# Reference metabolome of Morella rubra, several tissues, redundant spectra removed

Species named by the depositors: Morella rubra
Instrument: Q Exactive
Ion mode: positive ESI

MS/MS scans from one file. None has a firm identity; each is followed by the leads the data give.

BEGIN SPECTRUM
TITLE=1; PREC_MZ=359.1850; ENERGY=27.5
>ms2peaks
184.052[142] (C12H8O2+•)
196.052[139] (C13H8O2+•)
199.075[286] (C13H11O2+ loss of C8H16O3)
210.067[111] (C14H10O2+•)
211.075[369] (C14H11O2+ loss of C7H16O3)
227.070[302] (C14H11O3+ loss of C7H16O2)
239.070[539]
241.086[164] (C15H13O3+ loss of C6H14O2)
253.086[228]
257.080[200] (C15H13O4+ loss of C6H14O)
259.096[380] (C15H15O4+ loss of C6H12O)
267.102[130]
271.096[999] (C16H15O4+ loss of C5H12O)
277.122[198] (C19H17O2+ loss of C2H10O3)
281.153[121] (C19H21O2+ loss of C2H6O3)
309.148[495] (C20H21O3+ loss of CH6O2)
341.174[652] (C21H25O4+ loss of H2O)
359.185[178] (C21H27O5+ precursor)
END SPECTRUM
[M+H]+ of C21H26O5; probably Myricanol, COc1c2cc(c(O)c1OC)CCCCC(O)CCc1ccc(O)c-2c1 or a near isomer. Likely class: Diarylheptanoids.
Ranked candidates for C21H26O5 [M+H]+: Myricanol, COc1c2cc(c(O)c1OC)CCCCC(O)CCc1ccc(O)c-2c1: 0.31 | COc1c2cc(c(O)c1OC)-c1cc(ccc1O)CCC(O)CCCC2: 0.15 | COc1c2cc(c(OC)c1O)-c1cc(ccc1O)CCC(O)CCCC2: 0.03 | not listed: 0.51

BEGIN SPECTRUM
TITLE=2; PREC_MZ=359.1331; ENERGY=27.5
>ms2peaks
84.045[75]
130.050[43]
142.050[64]
151.075[171] (C9H11O2+)
155.070[76] (C8H11O3+)
179.070[361] (C10H11O3+ loss of C6H12O6)
184.097[102]
197.081[999] (C10H13O4+ loss of C6H10O5)
315.191[113]
END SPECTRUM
Ion C16H23O9+, likely [M+H]+ of C16H22O9; structure open.
Ranked candidates: loganic acid, CC1C(O)CC2C(C(=O)O)=COC(OC3OC(CO)C(O)C(O)C3O)C21 as [M+H-H2O]+: 0.13 | COc1cc(OC2OC(CO)C(O)C(O)C2O)cc(OC)c1C(C)=O as [M+H]+: 0.12 | sweroside, C=CC1C(OC2OC(CO)C(O)C(O)C2O)OC=C2C(=O)OCCC21 as [M+H]+: 0.07 | not listed: 0.68

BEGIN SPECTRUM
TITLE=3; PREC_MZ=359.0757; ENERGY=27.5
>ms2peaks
241.013[28]
245.045[27] (C13H9O5+ loss of C5H6O3)
257.044[34] (C14H9O5+ loss of C4H6O3)
269.008[29]
270.015[45]
273.039[27] (C14H9O6+ loss of C4H6O2)
284.033[29] (C15H8O6+•)
285.039[94] (C15H9O6+ loss of C3H6O2)
286.011[96]
299.055[37] (C16H11O6+ loss of C2H4O2)
301.034[78] (C15H9O7+ loss of C3H6O)
313.034[99] (C16H9O7+ loss of C2H6O)
315.048[30]
328.057[163] (C17H12O7+•)
329.029[159] (C16H9O8+ loss of C2H6)
343.044[47] (C17H11O8+ loss of CH4)
344.052[275] (C17H12O8+•)
359.076[999] (C18H15O8+ precursor)
END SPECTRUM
Tentatively COc1cc2c(=O)oc3c(OC)c(OC)cc4c(=O)oc(c1OC)c2c34 or a related isomer (C18H14O8, [M+H]+).
Ranked candidates for C18H14O8 [M+H]+: COc1cc2c(=O)oc3c(OC)c(OC)cc4c(=O)oc(c1OC)c2c34: 0.14 | not listed: 0.86

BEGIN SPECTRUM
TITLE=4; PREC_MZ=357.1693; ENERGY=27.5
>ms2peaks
81.071[120] (C6H9+)
99.081[888] (C6H11O+)
184.052[182] (C12H8O2+•)
199.075[357] (C13H11O2+ loss of C8H14O3)
227.070[245] (C14H11O3+ loss of C7H14O2)
235.075[218]
241.086[234] (C15H13O3+ loss of C6H12O2)
252.078[118] (C16H12O3+•)
259.096[763] (C15H15O4+ loss of C6H10O)
265.086[194]
267.102[474] (C17H15O3+ loss of C4H10O2)
271.096[327] (C16H15O4+ loss of C5H10O)
275.107[208] (C19H15O2+ loss of C2H10O3)
279.138[122] (C19H19O2+ loss of C2H6O3)
283.096[124] (C17H15O4+ loss of C4H10O)
307.133[644] (C20H19O3+ loss of CH6O2)
339.159[801] (C21H23O4+ loss of H2O)
357.169[999] (C21H25O5+ precursor)
END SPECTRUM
Tentatively Myricanone, COc1c2cc(c(O)c1OC)CCCCC(=O)CCc1ccc(O)c-2c1 or a related isomer (C21H24O5, [M+H]+). Likely class: Diarylheptanoids.
Ranked candidates for C21H24O5 [M+H]+: Myricanone, COc1c2cc(c(O)c1OC)CCCCC(=O)CCc1ccc(O)c-2c1: 0.33 | not listed: 0.67

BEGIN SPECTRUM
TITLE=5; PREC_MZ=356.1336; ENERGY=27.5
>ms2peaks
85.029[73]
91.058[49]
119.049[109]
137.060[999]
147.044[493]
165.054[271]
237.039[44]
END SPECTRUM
Formula candidates: C16H22NO8+ (72% of fragment height). Under C16H22NO8+: main product ions: 237.039 C11H9O6+, 165.054 C9H9O3+, 147.044 C9H7O2+, 137.060 C8H9O2+, 119.049 C8H7O+, 85.029 C4H5O2+. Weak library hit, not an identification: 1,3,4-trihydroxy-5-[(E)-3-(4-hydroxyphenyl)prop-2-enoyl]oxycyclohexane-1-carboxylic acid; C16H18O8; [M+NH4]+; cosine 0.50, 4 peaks.

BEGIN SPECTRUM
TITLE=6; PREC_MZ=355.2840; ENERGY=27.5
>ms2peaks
55.055[379] (C4H7+)
67.055[759] (C5H7+)
69.071[419] (C5H9+)
79.055[241] (C6H7+)
81.071[999] (C6H9+)
83.086[282] (C6H11+)
91.054[164] (C7H7+)
93.070[279] (C7H9+)
95.086[803] (C7H11+)
97.102[229] (C7H13+)
107.086[218] (C8H11+)
109.101[450] (C8H13+)
121.101[292] (C9H13+)
123.117[211] (C9H15+)
133.101[171] (C10H13+)
245.226[467] (C18H29+ loss of C3H10O4)
263.237[422] (C18H31O+ loss of C3H8O3)
337.274[298] (C21H37O3+ loss of H2O)
END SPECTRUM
Ion C21H39O4+, likely [M+H]+ of C21H38O4; structure open.

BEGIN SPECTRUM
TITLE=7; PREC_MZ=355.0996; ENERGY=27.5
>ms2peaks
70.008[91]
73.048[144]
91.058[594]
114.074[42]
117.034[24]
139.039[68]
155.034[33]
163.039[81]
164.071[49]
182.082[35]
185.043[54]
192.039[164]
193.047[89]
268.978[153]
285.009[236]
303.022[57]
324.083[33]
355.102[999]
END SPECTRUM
Precursor loses C6H10O5 to 193.047. Small ions: 155.034 C7H7O4+, 139.039 C7H7O3+.

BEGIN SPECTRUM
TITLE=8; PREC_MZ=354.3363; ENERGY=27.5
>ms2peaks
55.055[163] (C4H7+)
57.071[195] (C4H9+)
58.066[211] (C3H8N+)
60.045[232] (C2H6NO+)
67.055[132] (C5H7+)
69.071[289] (C5H9+)
70.066[94] (C4H8N+)
71.086[123] (C5H11+)
81.071[254] (C6H9+)
83.086[183] (C6H11+)
84.081[85] (C5H10N+)
95.086[285] (C7H11+)
97.102[120] (C7H13+)
109.101[121] (C8H13+)
111.117[61] (C8H15+)
268.300[75] (C18H38N+ loss of C4H6O2)
336.325[168]
354.336[999] (C22H44NO2+ precursor)
END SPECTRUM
Ion C22H44NO2+, likely [M+H]+ of C22H43NO2; structure open.
